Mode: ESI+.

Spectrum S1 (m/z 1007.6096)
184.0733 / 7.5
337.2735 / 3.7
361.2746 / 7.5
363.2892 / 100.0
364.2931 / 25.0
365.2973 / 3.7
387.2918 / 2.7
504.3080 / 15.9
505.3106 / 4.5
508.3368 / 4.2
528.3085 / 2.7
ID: The ion is C50H93N2O14P2+. This ion alone may not settle the call. tR 6.9 min.

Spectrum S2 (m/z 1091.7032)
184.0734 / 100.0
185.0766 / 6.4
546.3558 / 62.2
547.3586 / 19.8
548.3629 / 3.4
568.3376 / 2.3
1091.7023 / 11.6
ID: Likely the lipid LPC 20:3 (C28H52NO7P, [2M+H]+). This ion alone may not settle the call. tR 7.0 min.

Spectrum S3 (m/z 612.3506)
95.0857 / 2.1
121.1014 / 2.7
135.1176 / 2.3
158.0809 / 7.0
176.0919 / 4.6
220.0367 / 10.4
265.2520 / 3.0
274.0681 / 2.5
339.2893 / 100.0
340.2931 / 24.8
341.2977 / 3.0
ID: Best ion formula, uncertain: C28H55NO11P+. tR 7.0 min.

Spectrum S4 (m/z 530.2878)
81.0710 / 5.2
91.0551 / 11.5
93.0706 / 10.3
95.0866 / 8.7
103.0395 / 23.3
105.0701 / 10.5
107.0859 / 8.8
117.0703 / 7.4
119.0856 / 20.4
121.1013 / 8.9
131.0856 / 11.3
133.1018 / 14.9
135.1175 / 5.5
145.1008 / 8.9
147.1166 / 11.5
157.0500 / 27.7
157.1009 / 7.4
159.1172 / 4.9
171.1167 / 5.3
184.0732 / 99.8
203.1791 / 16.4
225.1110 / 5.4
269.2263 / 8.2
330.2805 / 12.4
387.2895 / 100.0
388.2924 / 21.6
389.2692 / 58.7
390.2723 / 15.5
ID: Best ion formula, uncertain: C26H45NO8P+. tR 7.0 min.
Peak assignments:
81.0710 = C6H9+
91.0551 = C7H7+
93.0706 = C7H9+
95.0866 = C7H11+
103.0395 = C4H7O3+
105.0701 = C8H9+
107.0859 = C8H11+
117.0703 = C9H9+
119.0856 = C9H11+
121.1013 = C9H13+
131.0856 = C10H11+
133.1018 = C10H13+
135.1175 = C10H15+
145.1008 = C11H13+
147.1166 = C11H15+
157.0500 = C7H9O4+
157.1009 = C12H13+
159.1172 = C12H15+
171.1167 = C13H15+
269.2263 = C20H29+
330.2805 = C22H36NO+
387.2895 = C25H39O3+
389.2692 = C24H37O4+

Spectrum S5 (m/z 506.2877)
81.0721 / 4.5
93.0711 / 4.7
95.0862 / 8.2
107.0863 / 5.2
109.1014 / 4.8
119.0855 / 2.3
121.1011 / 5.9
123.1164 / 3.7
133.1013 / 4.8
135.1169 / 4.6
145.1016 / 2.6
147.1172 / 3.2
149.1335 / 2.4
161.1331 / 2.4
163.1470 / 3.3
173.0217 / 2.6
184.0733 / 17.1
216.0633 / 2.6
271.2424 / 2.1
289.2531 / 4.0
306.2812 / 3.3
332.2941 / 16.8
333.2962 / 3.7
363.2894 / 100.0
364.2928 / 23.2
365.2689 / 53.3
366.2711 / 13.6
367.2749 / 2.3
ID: The ion is C24H45NO8P+. tR 7.0 min.

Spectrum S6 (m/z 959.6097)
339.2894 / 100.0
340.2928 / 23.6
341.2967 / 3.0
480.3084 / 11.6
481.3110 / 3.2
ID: Best ion formula, uncertain: C46H93N2O14P2+. tR 7.0 min.

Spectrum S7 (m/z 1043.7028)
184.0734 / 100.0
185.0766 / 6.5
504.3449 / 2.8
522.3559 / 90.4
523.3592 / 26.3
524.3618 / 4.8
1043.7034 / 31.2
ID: The ion is C52H105N2O14P2+. tR 7.1 min.

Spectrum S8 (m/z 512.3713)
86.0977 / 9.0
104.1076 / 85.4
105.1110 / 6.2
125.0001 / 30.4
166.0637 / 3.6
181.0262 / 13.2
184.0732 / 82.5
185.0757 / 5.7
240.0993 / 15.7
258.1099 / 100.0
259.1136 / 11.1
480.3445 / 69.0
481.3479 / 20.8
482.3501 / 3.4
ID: Likely formula C25H54NO7P ([M+H]+, ion C25H55NO7P+). tR 7.1 min.

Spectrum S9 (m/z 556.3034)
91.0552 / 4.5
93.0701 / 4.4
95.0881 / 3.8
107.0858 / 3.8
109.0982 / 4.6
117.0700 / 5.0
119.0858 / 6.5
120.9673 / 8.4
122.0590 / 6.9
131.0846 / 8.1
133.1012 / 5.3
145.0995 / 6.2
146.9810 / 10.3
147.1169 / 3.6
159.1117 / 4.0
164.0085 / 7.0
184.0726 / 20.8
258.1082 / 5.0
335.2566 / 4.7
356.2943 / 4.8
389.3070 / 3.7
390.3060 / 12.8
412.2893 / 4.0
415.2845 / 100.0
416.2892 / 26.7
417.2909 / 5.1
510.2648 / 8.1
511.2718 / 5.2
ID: Best ion formula, uncertain: C28H47NO8P+. tR 7.1 min.

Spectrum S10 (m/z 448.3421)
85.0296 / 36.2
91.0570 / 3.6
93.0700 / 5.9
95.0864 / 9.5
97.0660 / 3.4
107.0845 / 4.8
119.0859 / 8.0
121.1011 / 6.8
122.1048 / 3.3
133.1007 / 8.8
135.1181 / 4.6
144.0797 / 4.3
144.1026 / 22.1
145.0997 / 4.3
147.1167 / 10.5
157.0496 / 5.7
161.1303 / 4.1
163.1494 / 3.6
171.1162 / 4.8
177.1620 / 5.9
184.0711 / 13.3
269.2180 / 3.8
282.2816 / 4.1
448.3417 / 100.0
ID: Fragments with one fitting formula: 144.1026 C7H14NO2+, 121.1011 C9H13+, 119.0859 C9H11+, 93.0700 C7H9+. No confident formula. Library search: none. tR 7.2 min.

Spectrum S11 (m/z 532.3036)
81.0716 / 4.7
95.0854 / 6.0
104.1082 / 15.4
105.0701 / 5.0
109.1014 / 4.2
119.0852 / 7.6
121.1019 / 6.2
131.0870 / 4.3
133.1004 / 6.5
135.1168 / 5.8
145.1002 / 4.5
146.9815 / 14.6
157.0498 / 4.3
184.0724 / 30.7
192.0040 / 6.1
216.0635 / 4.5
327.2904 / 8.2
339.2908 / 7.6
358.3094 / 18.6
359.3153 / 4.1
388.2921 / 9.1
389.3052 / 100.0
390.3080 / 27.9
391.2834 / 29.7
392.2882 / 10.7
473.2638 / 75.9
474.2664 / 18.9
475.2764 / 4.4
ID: Fragments with one fitting formula: 135.1168 C10H15+, 121.1019 C9H13+, 95.0854 C7H11+. No confident formula. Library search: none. tR 7.2 min.

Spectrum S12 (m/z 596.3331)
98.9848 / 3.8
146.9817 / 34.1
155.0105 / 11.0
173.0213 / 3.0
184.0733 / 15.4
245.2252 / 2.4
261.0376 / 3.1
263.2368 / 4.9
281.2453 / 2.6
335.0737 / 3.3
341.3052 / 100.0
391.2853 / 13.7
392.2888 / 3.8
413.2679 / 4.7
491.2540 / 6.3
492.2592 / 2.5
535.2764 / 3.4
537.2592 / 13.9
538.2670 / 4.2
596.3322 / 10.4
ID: Best ion formula, uncertain: C29H52NNaO8P+. Class: Glycerophospholipids. tR 7.2 min.
Peak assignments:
146.9817 = C2H5NaO4P+
341.3052 = C21H41O3+
391.2853 = C24H39O4+
491.2540 = C25H41NaO6P+
537.2592 = C26H43NaO8P+ (loss of C3H9N)
596.3322 = C29H52NNaO8P+ precursor

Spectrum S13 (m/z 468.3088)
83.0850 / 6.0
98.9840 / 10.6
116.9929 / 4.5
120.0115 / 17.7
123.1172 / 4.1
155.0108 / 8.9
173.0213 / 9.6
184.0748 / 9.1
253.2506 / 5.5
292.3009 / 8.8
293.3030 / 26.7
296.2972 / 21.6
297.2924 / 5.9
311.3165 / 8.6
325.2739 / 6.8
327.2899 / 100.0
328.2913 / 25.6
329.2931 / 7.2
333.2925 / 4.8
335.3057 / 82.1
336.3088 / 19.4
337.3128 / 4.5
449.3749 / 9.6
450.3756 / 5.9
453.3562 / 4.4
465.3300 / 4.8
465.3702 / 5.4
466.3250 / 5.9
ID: The ion is C22H47NO7P+. tR 7.3 min.

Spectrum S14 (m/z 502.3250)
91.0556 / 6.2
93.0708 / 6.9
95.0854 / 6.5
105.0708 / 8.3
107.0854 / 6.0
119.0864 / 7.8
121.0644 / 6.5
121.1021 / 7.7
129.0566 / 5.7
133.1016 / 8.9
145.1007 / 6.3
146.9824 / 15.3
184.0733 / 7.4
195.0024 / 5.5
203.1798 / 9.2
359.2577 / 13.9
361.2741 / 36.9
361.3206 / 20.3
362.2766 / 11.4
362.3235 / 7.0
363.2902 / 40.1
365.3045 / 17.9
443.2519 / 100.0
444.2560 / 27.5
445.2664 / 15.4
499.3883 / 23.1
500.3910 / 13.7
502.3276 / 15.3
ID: Precursor loses C3H9N to 443.2519. Fragments with one fitting formula: 133.1016 C10H13+, 121.1021 C9H13+, 119.0864 C9H11+, 107.0854 C8H11+, 95.0854 C7H11+. No confident formula. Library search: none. tR 7.3 min.

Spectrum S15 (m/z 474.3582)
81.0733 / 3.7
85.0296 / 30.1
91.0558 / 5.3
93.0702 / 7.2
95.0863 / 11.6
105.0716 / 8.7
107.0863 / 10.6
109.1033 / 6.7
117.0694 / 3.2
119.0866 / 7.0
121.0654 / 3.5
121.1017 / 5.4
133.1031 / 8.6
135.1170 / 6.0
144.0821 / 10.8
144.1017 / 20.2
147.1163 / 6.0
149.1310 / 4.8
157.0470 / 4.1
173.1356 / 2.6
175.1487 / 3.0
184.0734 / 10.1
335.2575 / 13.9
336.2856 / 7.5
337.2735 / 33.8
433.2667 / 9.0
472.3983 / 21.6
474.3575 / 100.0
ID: The ion is C29H48NO4+. tR 7.3 min.

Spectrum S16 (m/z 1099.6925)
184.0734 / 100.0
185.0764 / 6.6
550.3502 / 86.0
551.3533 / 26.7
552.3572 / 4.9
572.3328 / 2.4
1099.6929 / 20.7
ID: Best ion formula, uncertain: C54H105N2O16P2+. This ion alone may not settle the call. tR 7.4 min.

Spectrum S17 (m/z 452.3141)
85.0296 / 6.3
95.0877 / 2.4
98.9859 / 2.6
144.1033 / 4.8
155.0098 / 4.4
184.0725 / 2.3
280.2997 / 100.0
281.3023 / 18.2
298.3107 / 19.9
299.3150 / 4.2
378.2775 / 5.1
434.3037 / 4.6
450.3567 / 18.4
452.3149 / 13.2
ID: The ion is C22H47NO6P+. This scan alone may not settle the call. tR 7.4 min.

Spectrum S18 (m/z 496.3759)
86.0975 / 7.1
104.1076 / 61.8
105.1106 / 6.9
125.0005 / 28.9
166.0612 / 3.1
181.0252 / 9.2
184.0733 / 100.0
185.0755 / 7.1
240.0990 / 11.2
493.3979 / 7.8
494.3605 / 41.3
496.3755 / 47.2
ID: Likely the lipid LPC O-17:0 (C25H54NO6P, [M+H]+). tR 7.4 min.
Peak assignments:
86.0975 = C5H12N+
104.1076 = C5H14NO+
125.0005 = C2H6O4P+
496.3755 = C25H55NO6P+ precursor

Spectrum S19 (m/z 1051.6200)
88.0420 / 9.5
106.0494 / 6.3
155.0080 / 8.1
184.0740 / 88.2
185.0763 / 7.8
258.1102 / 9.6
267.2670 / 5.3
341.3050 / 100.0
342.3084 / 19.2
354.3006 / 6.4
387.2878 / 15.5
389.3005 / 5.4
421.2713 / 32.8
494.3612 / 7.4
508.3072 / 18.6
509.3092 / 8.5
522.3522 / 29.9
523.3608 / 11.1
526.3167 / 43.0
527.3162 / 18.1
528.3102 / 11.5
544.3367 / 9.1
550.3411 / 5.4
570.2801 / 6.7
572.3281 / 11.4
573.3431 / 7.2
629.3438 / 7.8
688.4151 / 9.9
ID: The ion is C48H97N2O18P2+. tR 7.5 min.

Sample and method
Source given for the study: food metagenome
Acquired on: maXis
Extract: ethanol
Method: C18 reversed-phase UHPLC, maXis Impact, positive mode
Material: beef
Project: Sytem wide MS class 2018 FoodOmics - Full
